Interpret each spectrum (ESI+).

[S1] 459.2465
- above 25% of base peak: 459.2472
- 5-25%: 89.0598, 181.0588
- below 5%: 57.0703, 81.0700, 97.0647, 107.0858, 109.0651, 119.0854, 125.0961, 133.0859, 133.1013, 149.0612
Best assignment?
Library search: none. No formula scored well. Low-mass fragments fit 133.1013 C10H13+, 125.0961 C8H13O+, 119.0854 C9H11+, 109.0651 C7H9O+, 107.0858 C8H11+, 89.0598 C4H9O2+, 81.0700 C6H9+, 57.0703 C4H9+. Commonly read as 89.0598 (polyethylene glycol unit), though other structures fit. It comes off at 5.6 min.

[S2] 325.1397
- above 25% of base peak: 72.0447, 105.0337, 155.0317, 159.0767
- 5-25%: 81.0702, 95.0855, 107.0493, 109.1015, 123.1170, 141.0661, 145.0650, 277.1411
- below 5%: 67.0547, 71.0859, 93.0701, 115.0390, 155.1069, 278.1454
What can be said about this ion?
Ion formula probably C15H21N2O6+. The call may need more than this one scan. Confidence 0.63. It comes off at 5.6 min.
Ranked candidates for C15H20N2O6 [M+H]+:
  Quinoxalinedione + 2Methyl +, Cc1cc2[nH]c(=O)c(=O)n(CC(O)C(O)C(O)CO)c2cc1C 41%
  not listed 59%
Peak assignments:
  72.0447: C3H6NO+
  81.0702: C6H9+
  95.0855: C7H11+
  105.0337: C7H5O+
  107.0493: C7H7O+
  109.1015: C8H13+
  115.0390: C5H7O3+
  123.1170: C9H15+
  141.0661: C6H9N2O2+
  145.0650: C10H9O+
  155.1069: C9H15O2+
  159.0767: C6H11N2O3+

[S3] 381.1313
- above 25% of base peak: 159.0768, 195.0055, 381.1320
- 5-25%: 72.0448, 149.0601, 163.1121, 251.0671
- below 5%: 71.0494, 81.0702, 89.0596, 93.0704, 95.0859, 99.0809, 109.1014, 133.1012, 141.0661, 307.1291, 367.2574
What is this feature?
Ion formula probably C20H22NaO6+. This scan alone may not settle the call. It comes off at 5.6 min.

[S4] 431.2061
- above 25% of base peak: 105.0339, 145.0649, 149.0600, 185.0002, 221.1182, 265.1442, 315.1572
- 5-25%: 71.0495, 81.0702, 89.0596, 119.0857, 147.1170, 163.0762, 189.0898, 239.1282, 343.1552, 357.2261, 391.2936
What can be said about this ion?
Ion formula probably C24H31O7+. This scan alone may not settle the call. Confidence 0.75. It comes off at 5.6 min.
Peak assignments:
  71.0495: C4H7O+
  81.0702: C6H9+
  105.0339: C7H5O+
  119.0857: C9H11+
  145.0649: C10H9O+
  147.1170: C11H15+
  149.0600: C9H9O2+
  163.0762: C10H11O2+
  221.1182: C13H17O3+
  239.1282: C13H19O4+
  265.1442: C15H21O4+
  343.1552: C20H23O5+

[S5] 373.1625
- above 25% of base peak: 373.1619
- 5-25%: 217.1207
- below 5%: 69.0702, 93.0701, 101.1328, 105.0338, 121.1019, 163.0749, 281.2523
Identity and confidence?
Ion formula probably C19H26NaO6+. Confidence 0.87. It comes off at 5.6 min.
Peak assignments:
  69.0702: C5H9+
  93.0701: C7H9+
  101.1328: C7H17+
  105.0338: C7H5O+
  121.1019: C9H13+
  163.0749: C10H11O2+
  217.1207: C12H18NaO2+
  373.1619: precursor

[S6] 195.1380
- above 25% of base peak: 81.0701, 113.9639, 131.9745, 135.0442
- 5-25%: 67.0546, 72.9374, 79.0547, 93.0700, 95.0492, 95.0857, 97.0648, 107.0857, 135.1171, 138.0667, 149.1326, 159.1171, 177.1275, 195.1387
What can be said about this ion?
Ion formula C12H19O2+; adduct and structure open. It comes off at 5.6 min.

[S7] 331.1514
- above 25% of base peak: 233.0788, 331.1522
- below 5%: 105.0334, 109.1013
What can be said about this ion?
Ion C17H24NaO5+, likely [M+Na]+ of C17H24O5; structure open. Confidence 0.78. It comes off at 5.6 min.
Peak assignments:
  233.0788: C11H14NaO4+
  331.1522: precursor

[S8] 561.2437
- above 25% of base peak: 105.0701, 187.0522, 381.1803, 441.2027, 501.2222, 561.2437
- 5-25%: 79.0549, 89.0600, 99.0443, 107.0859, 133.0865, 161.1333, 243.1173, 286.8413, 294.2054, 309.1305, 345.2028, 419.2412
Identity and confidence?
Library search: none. No formula scored well. Neutral losses: C2H4O2 to 501.2222, C6H12O6 to 381.1803. Low-mass fragments fit 161.1333 C12H17+, 133.0865 C6H13O3+, 107.0859 C8H11+, 105.0701 C8H9+, 99.0443 C5H7O2+, 89.0600 C4H9O2+, 79.0549 C6H7+. It comes off at 5.6 min.

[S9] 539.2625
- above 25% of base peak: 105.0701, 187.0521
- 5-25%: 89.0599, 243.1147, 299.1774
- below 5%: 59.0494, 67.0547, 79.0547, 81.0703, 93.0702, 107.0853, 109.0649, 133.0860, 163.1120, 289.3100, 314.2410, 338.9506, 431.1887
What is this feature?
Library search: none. Tentative formulas, best first: C29H40NaO8+ 0.10. Low-mass fragments fit 105.0701 C8H9+, 89.0599 C4H9O2+. It comes off at 5.7 min.

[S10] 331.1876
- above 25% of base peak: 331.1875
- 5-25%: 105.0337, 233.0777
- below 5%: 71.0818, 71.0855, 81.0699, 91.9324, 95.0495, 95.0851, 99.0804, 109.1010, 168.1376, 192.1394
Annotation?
Ion C18H28NaO4+, likely [M+Na]+ of C18H28O4; structure open. This scan alone may not settle the call. Confidence 0.85. It comes off at 5.7 min.
Peak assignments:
  71.0855: C5H11+
  81.0699: C6H9+
  95.0495: C6H7O+
  95.0851: C7H11+
  99.0804: C6H11O+
  105.0337: C7H5O+
  109.1010: C8H13+
  233.0777: C11H14NaO4+
  331.1875: precursor

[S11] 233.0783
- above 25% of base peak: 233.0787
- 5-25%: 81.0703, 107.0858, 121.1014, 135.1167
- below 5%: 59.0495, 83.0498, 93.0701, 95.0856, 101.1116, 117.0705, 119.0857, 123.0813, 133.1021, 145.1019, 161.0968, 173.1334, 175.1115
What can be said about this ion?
Ion formula probably C11H14NaO4+. Confidence 0.81. It comes off at 5.7 min.
Peak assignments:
  59.0495: C3H7O+
  81.0703: C6H9+
  83.0498: C5H7O+
  93.0701: C7H9+
  95.0856: C7H11+
  107.0858: C8H11+
  117.0705: C9H9+
  119.0857: C9H11+
  121.1014: C9H13+
  123.0813: C8H11O+
  233.0787: precursor

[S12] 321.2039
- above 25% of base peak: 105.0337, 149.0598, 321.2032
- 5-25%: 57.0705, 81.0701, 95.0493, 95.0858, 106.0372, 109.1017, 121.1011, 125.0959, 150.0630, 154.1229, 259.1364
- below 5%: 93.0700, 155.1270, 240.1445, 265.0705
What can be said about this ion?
Ion formula probably C17H30NaO4+. Another ion of the same compound would help confirm this. Confidence 0.77. It comes off at 5.7 min.
Peak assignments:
  57.0705: C4H9+
  81.0701: C6H9+
  95.0493: C6H7O+
  95.0858: C7H11+
  105.0337: C7H5O+
  109.1017: C8H13+
  121.1011: C9H13+
  125.0959: C8H13O+
  149.0598: C9H9O2+
  321.2032: precursor

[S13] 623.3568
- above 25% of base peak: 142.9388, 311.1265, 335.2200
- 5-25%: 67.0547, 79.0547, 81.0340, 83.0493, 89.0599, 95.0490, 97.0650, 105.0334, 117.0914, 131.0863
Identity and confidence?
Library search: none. Tentative formulas, best first: C35H52NaO8+ 0.19. Low-mass fragments fit 131.0863 C10H11+, 117.0914 C6H13O2+, 97.0650 C6H9O+, 89.0599 C4H9O2+, 83.0493 C5H7O+, 81.0340 C5H5O+, 79.0547 C6H7+, 67.0547 C5H7+. It comes off at 5.7 min.

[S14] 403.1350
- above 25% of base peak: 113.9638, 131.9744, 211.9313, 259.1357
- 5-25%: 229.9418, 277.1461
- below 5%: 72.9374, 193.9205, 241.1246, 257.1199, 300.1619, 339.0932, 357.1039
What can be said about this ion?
Reads as iron adduct ion (FeC16H31N2O4S+). Confidence 0.83. It comes off at 5.7 min.

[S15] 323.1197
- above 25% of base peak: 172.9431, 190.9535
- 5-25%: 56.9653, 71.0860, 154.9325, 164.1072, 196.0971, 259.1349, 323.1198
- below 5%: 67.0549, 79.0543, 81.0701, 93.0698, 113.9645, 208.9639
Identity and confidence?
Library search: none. No formula scored well. Low-mass fragments fit 164.1072 C10H14NO+, 71.0860 C5H11+. It comes off at 5.7 min.

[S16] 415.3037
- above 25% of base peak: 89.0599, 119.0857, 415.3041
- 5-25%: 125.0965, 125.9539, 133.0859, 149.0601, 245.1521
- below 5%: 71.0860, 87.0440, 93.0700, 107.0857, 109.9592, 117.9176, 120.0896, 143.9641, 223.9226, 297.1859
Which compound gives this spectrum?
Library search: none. No formula scored well. Low-mass fragments fit 125.0965 C8H13O+, 119.0857 C9H11+, 89.0599 C4H9O2+. Commonly read as 89.0599 (polyethylene glycol unit), though other structures fit. It comes off at 5.8 min.

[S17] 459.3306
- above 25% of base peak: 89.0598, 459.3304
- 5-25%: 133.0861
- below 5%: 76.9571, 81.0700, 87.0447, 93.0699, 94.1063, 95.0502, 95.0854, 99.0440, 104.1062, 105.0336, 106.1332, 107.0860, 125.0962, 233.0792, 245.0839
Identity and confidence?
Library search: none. No formula scored well. Low-mass fragments fit 133.0861 C6H13O3+, 125.0962 C8H13O+, 107.0860 C8H11+, 95.0854 C7H11+, 93.0699 C7H9+, 89.0598 C4H9O2+, 87.0447 C4H7O2+, 81.0700 C6H9+. Commonly read as 133.0861 (polyethylene glycol unit), 89.0598 (polyethylene glycol unit), though other structures fit. It comes off at 5.8 min.

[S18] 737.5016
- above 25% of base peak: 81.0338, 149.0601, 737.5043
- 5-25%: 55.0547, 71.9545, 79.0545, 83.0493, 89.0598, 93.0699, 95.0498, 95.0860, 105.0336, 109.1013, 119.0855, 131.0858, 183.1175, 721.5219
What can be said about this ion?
Likely PPG (12), CC(O)COC(C)COC(C)COC(C)COC(C)COC(C)COC(C)COC(C)COC(C)COC(C)COC(C)COC(C)CO (C36H74O13, [M+Na]+). Likely class: Organooxygen compounds. Another ion of the same compound would help confirm this. Confidence 0.79. It comes off at 5.8 min.
Peak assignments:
  55.0547: C4H7+
  79.0545: C6H7+
  81.0338: C5H5O+
  83.0493: C5H7O+
  89.0598: C4H9O2+
  93.0699: C7H9+
  95.0498: C6H7O+
  95.0860: C7H11+
  105.0336: C7H5O+
  109.1013: C8H13+
  119.0855: C9H11+
  131.0858: C10H11+
  149.0601: C9H9O2+
  183.1175: C14H15+
  737.5043: precursor

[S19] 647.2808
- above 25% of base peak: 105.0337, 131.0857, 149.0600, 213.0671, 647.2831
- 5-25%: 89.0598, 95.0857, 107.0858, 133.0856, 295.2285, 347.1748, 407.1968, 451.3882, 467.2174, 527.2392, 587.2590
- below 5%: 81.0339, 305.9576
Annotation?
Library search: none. Tentative formulas, best first: C32H43N2O12+ 0.28. Neutral losses: C2H4O2 to 587.2590. Low-mass fragments fit 131.0857 C10H11+, 107.0858 C8H11+, 95.0857 C7H11+, 89.0598 C4H9O2+. Commonly read as 89.0598 (polyethylene glycol unit), though other structures fit. It comes off at 5.8 min.

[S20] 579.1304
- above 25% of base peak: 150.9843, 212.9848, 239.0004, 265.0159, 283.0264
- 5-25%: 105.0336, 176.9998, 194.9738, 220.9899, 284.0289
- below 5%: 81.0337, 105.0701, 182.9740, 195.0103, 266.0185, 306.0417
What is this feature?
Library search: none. Tentative formulas, best first: C30H27O10S+ 0.37. It comes off at 5.8 min.

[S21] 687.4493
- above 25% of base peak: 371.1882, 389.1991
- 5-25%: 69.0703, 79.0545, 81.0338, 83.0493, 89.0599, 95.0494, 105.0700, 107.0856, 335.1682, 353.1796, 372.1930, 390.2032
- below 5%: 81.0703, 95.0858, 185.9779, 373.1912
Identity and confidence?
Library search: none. Tentative formulas, best first: C37H67O9S+ 0.27. Low-mass fragments fit 107.0856 C8H11+, 105.0700 C8H9+, 95.0494 C6H7O+, 89.0599 C4H9O2+, 83.0493 C5H7O+, 81.0338 C5H5O+, 79.0545 C6H7+, 69.0703 C5H9+. It comes off at 5.9 min.

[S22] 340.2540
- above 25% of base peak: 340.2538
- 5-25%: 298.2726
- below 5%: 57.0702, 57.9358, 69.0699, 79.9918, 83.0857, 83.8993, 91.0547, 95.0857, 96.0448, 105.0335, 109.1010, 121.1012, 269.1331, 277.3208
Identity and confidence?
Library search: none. No formula scored well. Low-mass fragments fit 121.1012 C9H13+, 109.1010 C8H13+, 96.0448 C5H6NO+, 95.0857 C7H11+, 91.0547 C7H7+, 83.0857 C6H11+, 69.0699 C5H9+, 57.0702 C4H9+. Commonly read as 91.0547 (benzyl or tropylium), though other structures fit. It comes off at 5.9 min.

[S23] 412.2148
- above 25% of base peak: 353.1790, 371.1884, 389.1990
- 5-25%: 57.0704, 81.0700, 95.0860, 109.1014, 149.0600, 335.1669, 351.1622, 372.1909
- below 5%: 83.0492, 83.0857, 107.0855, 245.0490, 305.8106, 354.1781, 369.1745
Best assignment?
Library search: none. No formula scored well. Low-mass fragments fit 109.1014 C8H13+, 95.0860 C7H11+, 81.0700 C6H9+, 57.0704 C4H9+. It comes off at 5.9 min.

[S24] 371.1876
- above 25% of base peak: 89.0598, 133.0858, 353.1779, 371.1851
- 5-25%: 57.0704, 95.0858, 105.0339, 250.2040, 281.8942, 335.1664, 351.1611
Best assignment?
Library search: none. Tentative formulas, best first: C19H31O5S+ 0.60. Assuming C19H31O5S+: fragment formulas: 353.1779 C19H29O4S+, 335.1664 C19H27O3S+, 105.0339 C7H5O+, 95.0858 C7H11+, 57.0704 C4H9+. Neutral losses: H2O to 353.1779, 2 H2O to 335.1664. It comes off at 5.9 min.

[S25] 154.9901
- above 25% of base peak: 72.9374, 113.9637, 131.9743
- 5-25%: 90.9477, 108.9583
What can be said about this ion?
Likely inorganic or metal-containing ion. Confidence 0.80. It comes off at 5.9 min.

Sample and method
Mass spectrometer: Q Exactive
Method: C18 RP-UHPLC Q Exactive positive
Run type: blank
Data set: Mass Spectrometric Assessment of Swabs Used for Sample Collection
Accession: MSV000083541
